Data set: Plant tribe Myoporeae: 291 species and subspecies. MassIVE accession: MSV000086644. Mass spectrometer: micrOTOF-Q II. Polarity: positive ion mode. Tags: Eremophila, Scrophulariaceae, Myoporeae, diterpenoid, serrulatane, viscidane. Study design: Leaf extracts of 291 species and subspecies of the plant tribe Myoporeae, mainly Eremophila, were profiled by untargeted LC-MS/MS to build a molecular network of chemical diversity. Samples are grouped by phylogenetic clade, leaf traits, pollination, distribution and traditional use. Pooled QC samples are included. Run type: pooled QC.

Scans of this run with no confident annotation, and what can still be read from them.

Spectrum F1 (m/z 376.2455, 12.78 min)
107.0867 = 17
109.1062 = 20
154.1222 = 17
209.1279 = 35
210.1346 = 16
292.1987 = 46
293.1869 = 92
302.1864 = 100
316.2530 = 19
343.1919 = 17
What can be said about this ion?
Ion formula probably C22H34NO4+. This scan alone may not settle the call.
Annotated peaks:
- 107.0867 C8H11+
- 154.1222 C9H16NO+
- 293.1869 C21H25O+ (loss of CH9NO3)

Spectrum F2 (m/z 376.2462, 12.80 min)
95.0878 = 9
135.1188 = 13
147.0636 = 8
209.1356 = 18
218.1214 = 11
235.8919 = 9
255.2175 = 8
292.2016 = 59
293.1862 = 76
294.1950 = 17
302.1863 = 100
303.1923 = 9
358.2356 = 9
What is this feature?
Ion formula probably C22H34NO4+. This scan alone may not settle the call.
Annotated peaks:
- 147.0636 C6H11O4+
- 293.1862 C21H25O+ (loss of CH9NO3)
- 358.2356 C22H32NO3+ (loss of H2O)

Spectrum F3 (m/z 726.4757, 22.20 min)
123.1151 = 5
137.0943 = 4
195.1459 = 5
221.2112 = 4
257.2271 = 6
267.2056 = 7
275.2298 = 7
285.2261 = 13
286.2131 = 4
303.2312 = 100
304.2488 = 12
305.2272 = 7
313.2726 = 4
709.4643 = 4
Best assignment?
Tentatively the lipid PE 34:4;O2 (C39H70NO10P, [M+H-H2O]+).
Annotated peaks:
- 123.1151 C9H15+
- 137.0943 C9H13O+
- 257.2271 C19H29+
- 267.2056 C13H32O3P+
- 303.2312 C20H31O2+
- 304.2488 C16H34NO4+
- 313.2726 C19H37O3+

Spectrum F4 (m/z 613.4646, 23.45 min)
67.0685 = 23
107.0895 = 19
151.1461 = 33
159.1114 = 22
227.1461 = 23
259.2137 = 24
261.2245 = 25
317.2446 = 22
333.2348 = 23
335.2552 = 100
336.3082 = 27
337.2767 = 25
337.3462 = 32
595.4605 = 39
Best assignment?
Ion formula probably C35H65O8+. This scan alone may not settle the call.
Chance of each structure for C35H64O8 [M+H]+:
- 0.24 Annomuricin B, CCCCCCCCCCCCC(O)C1CCC(C(O)CCCC(O)C(O)CCCCCC(O)CC2=CC(C)OC2=O)O1
- 0.12 CCCCCCCCCCCCC(O)C1CCC(C(O)CCCCC(O)CCCCCC(O)CC2=CC(C)(O)OC2=O)O1
- 0.03 CCCCCCCCC(O)C(O)CCC(O)C1CCC(C(O)CCCCCCCCCCC(O)CC2=CC(C)OC2=O)O1
- 0.61 other
Annotated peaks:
- 151.1461 C11H19+
- 317.2446 C21H33O2+
- 335.2552 C21H35O3+
- 337.2767 C21H37O3+
- 337.3462 C23H45O+
- 595.4605 C35H63O7+ (loss of H2O)

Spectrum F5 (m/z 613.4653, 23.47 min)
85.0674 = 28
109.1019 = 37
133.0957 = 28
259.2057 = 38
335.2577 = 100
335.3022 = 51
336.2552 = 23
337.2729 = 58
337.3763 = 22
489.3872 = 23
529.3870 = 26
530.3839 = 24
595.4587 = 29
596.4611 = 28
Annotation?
Likely formula C35H64O8 ([M+H]+, ion C35H65O8+). This scan alone may not settle the call.
Chance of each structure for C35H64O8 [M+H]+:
- 0.28 Annomuricin B, CCCCCCCCCCCCC(O)C1CCC(C(O)CCCC(O)C(O)CCCCCC(O)CC2=CC(C)OC2=O)O1
- 0.72 other
Annotated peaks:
- 109.1019 C8H13+
- 259.2057 C18H27O+
- 335.2577 C21H35O3+
- 337.2729 C21H37O3+
- 529.3870 C33H53O5+ (loss of C2H12O3)
- 595.4587 C35H63O7+ (loss of H2O)

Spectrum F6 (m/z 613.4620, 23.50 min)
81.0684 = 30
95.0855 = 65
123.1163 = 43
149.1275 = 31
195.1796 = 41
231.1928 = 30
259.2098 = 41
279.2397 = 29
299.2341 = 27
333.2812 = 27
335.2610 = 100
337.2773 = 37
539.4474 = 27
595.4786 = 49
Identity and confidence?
Ion formula probably C35H65O8+. This scan alone may not settle the call.
Chance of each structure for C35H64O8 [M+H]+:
- 0.24 Annomuricin B, CCCCCCCCCCCCC(O)C1CCC(C(O)CCCC(O)C(O)CCCCCC(O)CC2=CC(C)OC2=O)O1
- 0.12 CCCCCCCCCCCCC(O)C1CCC(C(O)CCCCC(O)CCCCCC(O)CC2=CC(C)(O)OC2=O)O1
- 0.03 CCCCCCCCC(O)C(O)CCC(O)C1CCC(C(O)CCCCCCCCCCC(O)CC2=CC(C)OC2=O)O1
- 0.61 other
Annotated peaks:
- 81.0684 C6H9+
- 95.0855 C7H11+
- 123.1163 C9H15+
- 231.1928 C13H27O3+
- 299.2341 C21H31O+
- 333.2812 C22H37O2+
- 335.2610 C21H35O3+
- 337.2773 C21H37O3+

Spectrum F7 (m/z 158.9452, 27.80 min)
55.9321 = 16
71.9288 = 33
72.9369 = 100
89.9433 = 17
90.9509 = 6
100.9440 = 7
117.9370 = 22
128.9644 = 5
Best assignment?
Likely inorganic or metal-containing ion.
